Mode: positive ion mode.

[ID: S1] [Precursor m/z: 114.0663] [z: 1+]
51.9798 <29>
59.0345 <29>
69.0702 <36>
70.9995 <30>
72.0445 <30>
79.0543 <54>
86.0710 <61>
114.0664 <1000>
Ion formula C4H8N3O+; adduct and structure open. This scan alone may not settle the call. Retention 438 s. Energy setting: 57.

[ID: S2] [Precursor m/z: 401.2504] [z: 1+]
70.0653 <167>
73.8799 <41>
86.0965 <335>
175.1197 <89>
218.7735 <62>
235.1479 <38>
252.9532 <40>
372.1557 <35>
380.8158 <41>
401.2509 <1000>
Fragments with one fitting formula: 86.0965 C5H12N+, 70.0653 C4H8N+. No formula scored well. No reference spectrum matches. Retention 439 s. Energy setting: 57.

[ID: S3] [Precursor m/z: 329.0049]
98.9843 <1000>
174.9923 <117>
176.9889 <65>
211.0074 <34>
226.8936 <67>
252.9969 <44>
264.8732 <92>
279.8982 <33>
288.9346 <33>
Reads as inorganic or metal-containing ion. Retention 439 s. Energy setting: 57.

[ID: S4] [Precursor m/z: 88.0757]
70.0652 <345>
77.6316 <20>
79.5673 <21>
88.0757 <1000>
Ion C4H10NO+, likely [M+H]+ of C4H9NO; structure open. This scan alone may not settle the call. Retention 439 s. Energy setting: 57.
Ranked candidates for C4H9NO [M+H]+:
  Isobutyramide, CC(C)C(N)=O (0.14)
  2-(1-Aziridinyl)ethanol, OCCN1CC1 (0.04)
  pyrrolidin-3-ol, OC1CCNC1 (0.03)
  other (0.79)
Peaks:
  70.0652 C4H8N+ (loss of H2O)
  88.0757 precursor

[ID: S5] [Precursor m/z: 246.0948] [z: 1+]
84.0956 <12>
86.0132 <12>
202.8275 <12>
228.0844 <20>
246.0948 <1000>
Ion formula probably C8H17NNaO6+. Retention 440 s. Energy setting: 57.
Ranked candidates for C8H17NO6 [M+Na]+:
  N-(1,3,4,5,6-pentahydroxyhexan-2-yl)acetamide, CC(=O)NC(CO)C(O)C(O)C(O)CO (0.36)
  other (0.64)
Peaks:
  228.0844 C8H15NNaO5+ (loss of H2O)
  246.0948 precursor

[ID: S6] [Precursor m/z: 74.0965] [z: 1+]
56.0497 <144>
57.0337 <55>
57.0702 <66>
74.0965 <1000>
Ion formula probably C4H12N+. Retention 440 s. Energy setting: 57.

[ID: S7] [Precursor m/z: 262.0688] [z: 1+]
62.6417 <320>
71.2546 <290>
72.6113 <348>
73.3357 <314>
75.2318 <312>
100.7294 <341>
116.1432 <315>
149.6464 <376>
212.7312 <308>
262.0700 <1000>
Ion formula C8H17KNO6+; adduct and structure open. Another ion of the same compound would help confirm this. Much of the strong signal is not assigned to this ion. Retention 440 s. Energy setting: 57.

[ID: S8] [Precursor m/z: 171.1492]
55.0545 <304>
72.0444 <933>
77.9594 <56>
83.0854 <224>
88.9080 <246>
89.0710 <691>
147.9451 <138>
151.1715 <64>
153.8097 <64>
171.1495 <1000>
Likely 3-Cyclohexyl-1,1-dimethylurea, CN(C)C(=O)NC1CCCCC1 (C9H18N2O, [M+H]+). Retention 440 s. Energy setting: 57.
Ranked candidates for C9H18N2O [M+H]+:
  3-Cyclohexyl-1,1-dimethylurea, CN(C)C(=O)NC1CCCCC1 (0.71)
  other (0.29)
Peaks:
  55.0545 C4H7+
  72.0444 C3H6NO+ (loss of C6H13N)
  83.0854 C6H11+ (piece *C1CCCCC1)
  89.0710 C3H9N2O+ (loss of C6H10)
  171.1495 precursor

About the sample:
Species: Homo sapiens
Instrument: Thermo Q Exactive HF hybrid Orbitrap
Sample: strain: A549; material: A549 cells; time: 4 days; treatment: mock infection (DMEM only); genotype: Human
Study: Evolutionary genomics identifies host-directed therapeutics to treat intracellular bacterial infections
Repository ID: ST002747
